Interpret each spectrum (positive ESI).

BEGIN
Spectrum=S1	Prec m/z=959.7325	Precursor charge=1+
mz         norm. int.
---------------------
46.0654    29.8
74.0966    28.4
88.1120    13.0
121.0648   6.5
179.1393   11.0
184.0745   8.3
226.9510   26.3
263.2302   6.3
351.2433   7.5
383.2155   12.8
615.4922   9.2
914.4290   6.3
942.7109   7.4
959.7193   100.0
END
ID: Fragments with one fitting formula: 88.1120 C5H14N+, 74.0966 C4H12N+, 46.0654 C2H8N+.

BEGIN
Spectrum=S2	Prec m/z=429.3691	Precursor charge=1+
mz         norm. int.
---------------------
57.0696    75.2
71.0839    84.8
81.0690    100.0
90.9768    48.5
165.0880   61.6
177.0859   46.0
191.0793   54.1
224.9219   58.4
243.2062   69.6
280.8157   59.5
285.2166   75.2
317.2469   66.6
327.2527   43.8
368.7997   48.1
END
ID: Fragments with one fitting formula: 57.0696 C4H9+.

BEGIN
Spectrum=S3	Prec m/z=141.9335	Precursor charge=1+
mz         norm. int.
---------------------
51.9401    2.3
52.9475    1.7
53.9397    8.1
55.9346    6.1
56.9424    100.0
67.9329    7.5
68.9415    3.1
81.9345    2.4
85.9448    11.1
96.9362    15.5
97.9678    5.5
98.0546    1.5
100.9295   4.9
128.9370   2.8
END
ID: Likely inorganic or metal-containing ion.

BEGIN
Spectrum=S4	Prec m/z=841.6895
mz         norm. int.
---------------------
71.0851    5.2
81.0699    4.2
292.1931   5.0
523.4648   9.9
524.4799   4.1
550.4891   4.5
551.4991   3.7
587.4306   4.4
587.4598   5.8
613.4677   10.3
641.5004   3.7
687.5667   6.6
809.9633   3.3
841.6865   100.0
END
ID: Fragments with one fitting formula: 81.0699 C6H9+, 71.0851 C5H11+.

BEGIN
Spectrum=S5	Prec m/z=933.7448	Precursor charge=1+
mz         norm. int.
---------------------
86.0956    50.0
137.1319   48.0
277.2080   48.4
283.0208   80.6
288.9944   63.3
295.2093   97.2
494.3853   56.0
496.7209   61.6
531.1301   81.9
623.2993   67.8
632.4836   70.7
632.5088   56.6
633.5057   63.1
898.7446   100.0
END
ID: Fragments with one fitting formula: 137.1319 C10H17+, 86.0956 C5H12N+.

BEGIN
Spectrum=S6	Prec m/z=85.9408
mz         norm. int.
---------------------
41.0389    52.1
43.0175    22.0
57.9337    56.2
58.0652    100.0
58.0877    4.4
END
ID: Unassigned.

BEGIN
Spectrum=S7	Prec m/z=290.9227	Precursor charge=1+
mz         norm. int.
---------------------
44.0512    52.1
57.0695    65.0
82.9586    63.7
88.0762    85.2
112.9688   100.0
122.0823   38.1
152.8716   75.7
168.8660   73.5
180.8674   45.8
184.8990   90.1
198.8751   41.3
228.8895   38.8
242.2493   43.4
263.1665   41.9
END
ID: Fragments with one fitting formula: 88.0762 C4H10NO+, 57.0695 C4H9+.

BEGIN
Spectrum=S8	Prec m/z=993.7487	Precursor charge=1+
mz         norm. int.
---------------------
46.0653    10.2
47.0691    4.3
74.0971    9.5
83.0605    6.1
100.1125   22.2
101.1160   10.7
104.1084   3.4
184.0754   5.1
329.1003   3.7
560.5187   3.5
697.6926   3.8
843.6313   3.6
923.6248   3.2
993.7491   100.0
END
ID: Fragments with one fitting formula: 100.1125 C6H14N+, 83.0605 C4H7N2+, 74.0971 C4H12N+, 46.0653 C2H8N+.

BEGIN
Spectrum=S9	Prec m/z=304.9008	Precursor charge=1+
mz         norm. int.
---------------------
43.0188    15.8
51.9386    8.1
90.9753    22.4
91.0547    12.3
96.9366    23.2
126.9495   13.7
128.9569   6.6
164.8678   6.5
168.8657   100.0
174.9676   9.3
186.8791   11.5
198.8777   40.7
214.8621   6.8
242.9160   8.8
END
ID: Fragments with one fitting formula: 91.0547 C7H7+, 43.0188 C2H3O+.

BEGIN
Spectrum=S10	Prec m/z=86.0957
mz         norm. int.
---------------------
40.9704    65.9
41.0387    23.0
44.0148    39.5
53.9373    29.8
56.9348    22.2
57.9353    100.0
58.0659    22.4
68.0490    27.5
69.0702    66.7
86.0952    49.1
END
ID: Ion C5H12N+, likely [M+H]+ of C5H11N; structure open. Much of the strong signal is not assigned to this ion.

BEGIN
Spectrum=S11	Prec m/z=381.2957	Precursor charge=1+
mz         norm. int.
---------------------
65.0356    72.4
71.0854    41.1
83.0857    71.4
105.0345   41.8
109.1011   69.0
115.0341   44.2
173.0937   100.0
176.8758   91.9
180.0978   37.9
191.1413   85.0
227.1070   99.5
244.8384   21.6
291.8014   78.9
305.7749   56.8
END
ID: Fragments with one fitting formula: 109.1011 C8H13+, 83.0857 C6H11+, 71.0854 C5H11+.

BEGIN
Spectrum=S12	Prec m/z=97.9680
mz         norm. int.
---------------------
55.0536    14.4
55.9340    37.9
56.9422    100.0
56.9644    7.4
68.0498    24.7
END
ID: Likely inorganic or metal-containing ion.

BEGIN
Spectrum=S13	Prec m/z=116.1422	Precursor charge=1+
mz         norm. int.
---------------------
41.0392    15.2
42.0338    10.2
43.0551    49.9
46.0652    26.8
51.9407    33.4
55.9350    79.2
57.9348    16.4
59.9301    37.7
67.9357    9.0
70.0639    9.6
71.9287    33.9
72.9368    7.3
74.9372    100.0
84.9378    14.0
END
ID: Fragments with one fitting formula: 46.0652 C2H8N+.

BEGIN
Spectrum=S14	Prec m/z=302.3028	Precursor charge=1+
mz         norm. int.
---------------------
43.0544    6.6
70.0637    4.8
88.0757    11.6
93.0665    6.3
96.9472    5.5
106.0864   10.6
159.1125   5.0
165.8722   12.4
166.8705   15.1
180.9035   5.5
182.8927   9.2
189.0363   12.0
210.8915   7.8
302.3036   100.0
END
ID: Fragments with one fitting formula: 88.0757 C4H10NO+, 43.0544 C3H7+.

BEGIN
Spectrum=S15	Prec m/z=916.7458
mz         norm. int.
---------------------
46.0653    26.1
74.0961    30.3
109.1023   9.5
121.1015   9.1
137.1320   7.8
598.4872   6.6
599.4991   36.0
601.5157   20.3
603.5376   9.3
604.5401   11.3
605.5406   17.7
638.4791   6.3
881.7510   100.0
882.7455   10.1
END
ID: Fragments with one fitting formula: 137.1320 C10H17+, 121.1015 C9H13+, 109.1023 C8H13+, 74.0961 C4H12N+, 46.0653 C2H8N+.

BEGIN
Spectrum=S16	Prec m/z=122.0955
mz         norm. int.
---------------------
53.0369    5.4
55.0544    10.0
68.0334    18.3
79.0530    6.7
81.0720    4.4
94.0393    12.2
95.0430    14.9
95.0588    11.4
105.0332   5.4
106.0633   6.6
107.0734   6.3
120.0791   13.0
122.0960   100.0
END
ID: Ion C8H12N+, likely [M+H]+ of C8H11N; structure open.

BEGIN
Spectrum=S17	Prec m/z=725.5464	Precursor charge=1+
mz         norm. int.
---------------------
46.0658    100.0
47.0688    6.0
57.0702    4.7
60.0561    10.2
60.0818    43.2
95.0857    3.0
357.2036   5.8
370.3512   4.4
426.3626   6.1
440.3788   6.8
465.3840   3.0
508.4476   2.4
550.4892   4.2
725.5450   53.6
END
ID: Fragments with one fitting formula: 60.0818 C3H10N+, 46.0658 C2H8N+.

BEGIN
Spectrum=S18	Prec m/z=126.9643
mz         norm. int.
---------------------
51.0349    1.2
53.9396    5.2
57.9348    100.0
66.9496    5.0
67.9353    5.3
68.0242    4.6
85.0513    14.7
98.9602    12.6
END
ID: Likely inorganic or metal-containing ion.

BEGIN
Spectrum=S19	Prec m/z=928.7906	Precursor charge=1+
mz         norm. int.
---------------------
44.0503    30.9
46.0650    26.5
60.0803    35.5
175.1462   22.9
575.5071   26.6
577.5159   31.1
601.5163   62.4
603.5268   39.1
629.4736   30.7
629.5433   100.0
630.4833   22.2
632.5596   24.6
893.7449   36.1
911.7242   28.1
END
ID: Fragments with one fitting formula: 60.0803 C3H10N+, 46.0650 C2H8N+, 44.0503 C2H6N+.

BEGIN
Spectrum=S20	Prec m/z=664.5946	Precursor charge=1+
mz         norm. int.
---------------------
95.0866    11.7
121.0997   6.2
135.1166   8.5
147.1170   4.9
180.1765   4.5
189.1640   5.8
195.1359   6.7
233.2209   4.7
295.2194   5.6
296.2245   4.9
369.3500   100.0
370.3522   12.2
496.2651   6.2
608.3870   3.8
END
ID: Fragments with one fitting formula: 135.1166 C10H15+, 95.0866 C7H11+.

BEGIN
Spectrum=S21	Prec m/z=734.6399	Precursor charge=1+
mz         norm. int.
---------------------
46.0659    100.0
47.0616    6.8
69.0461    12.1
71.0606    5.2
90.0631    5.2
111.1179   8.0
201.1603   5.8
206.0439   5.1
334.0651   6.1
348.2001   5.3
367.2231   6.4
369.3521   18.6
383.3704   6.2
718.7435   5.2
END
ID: Fragments with one fitting formula: 111.1179 C8H15+, 71.0606 C3H7N2+, 46.0659 C2H8N+.

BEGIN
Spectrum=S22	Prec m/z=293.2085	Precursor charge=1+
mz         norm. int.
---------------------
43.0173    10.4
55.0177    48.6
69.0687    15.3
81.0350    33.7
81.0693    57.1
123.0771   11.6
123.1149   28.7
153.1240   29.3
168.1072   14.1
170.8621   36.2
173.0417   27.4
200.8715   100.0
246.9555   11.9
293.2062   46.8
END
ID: Fragments with one fitting formula: 81.0693 C6H9+, 69.0687 C5H9+, 55.0177 C3H3O+, 43.0173 C2H3O+.

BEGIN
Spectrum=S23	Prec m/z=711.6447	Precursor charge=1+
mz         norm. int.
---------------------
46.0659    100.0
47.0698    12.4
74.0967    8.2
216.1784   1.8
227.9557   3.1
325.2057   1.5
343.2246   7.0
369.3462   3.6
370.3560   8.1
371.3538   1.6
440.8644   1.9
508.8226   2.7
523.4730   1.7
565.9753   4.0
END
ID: Fragments with one fitting formula: 74.0967 C4H12N+, 46.0659 C2H8N+.

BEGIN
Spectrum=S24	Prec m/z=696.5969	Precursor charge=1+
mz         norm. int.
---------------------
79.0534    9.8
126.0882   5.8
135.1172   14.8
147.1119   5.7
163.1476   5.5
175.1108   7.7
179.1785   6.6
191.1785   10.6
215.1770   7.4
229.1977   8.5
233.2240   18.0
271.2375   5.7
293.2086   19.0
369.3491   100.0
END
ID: Fragments with one fitting formula: 163.1476 C12H19+, 147.1119 C6H15N2O2+, 135.1172 C10H15+.

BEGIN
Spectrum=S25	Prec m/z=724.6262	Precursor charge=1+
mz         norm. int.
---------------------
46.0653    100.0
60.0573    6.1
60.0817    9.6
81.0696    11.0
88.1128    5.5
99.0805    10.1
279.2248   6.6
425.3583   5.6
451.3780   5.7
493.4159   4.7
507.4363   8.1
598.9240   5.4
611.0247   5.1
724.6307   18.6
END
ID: Fragments with one fitting formula: 88.1128 C5H14N+, 81.0696 C6H9+, 60.0817 C3H10N+, 46.0653 C2H8N+.

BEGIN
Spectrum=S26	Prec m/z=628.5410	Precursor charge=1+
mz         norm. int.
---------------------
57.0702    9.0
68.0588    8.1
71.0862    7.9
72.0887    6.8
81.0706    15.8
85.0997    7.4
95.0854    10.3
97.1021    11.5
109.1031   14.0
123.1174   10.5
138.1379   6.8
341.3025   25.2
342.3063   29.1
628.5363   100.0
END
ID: Fragments with one fitting formula: 123.1174 C9H15+, 97.1021 C7H13+, 95.0854 C7H11+, 81.0706 C6H9+, 71.0862 C5H11+, 57.0702 C4H9+.

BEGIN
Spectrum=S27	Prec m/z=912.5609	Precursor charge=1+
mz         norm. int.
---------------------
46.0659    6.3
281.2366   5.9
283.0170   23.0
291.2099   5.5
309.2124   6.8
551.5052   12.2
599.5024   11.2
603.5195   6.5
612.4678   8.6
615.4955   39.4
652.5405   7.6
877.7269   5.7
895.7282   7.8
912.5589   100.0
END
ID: Fragments with one fitting formula: 46.0659 C2H8N+.

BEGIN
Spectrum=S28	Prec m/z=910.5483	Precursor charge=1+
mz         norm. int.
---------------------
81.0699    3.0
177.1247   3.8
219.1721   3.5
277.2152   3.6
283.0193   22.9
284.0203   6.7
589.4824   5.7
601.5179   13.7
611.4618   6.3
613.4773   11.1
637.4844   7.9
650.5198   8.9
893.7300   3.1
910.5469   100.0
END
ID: Fragments with one fitting formula: 81.0699 C6H9+.

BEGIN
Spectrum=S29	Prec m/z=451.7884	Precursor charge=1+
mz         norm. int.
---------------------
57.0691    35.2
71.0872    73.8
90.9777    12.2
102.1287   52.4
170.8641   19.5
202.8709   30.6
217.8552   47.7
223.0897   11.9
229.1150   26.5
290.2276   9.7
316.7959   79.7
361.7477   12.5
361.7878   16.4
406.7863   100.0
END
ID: Fragments with one fitting formula: 102.1287 C6H16N+, 57.0691 C4H9+.

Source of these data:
Source: Homo sapiens
Mass spectrometer: 6545 Q-TOF LC/MS
Project: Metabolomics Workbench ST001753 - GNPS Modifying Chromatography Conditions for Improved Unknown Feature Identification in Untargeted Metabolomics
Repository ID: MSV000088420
